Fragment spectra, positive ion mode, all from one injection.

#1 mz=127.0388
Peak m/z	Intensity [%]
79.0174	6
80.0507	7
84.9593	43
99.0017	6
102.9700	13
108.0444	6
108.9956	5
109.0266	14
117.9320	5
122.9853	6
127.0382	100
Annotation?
Ion formula probably C6H7O3+. This scan alone may not settle the call. RT = 1.7 min

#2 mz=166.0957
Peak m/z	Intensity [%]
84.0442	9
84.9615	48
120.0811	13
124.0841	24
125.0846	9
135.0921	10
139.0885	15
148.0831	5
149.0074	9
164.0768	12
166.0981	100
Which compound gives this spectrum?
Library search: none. Formula: undetermined. Precursor loses C2H2O to 124.0841. Small ions: 84.0442 C4H6NO+. RT = 3.0 min

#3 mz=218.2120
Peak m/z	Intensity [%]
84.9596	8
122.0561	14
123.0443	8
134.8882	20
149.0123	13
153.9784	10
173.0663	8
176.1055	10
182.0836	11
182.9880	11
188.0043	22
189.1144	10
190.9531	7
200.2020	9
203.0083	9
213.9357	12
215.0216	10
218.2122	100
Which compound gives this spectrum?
Ion formula probably C12H28NO2+. RT = 2.7 min

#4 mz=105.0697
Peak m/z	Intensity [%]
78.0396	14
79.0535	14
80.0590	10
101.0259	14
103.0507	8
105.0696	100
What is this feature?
Ion formula probably C8H9+. This spectrum alone may not be enough to confirm it. RT = 1.2 min

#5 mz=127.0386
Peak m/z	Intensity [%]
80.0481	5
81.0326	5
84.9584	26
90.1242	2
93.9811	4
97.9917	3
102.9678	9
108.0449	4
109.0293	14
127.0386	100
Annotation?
The ion is C6H7O3+. RT = 0.6 min

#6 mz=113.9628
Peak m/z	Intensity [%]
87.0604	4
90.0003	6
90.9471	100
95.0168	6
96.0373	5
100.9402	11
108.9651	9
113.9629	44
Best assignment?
Reads as inorganic or metal-containing ion. RT = 10.6 min

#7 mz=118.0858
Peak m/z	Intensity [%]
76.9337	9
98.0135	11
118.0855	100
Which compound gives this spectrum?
Ion formula probably C5H12NO2+. This scan alone may not settle the call. RT = 4.3 min

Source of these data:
Acquired on: maXis 4G
This injection: run type: blank; method: direct injection, maXis 4G
Dataset: AMG Bloom Attack untreated supernatant
Repository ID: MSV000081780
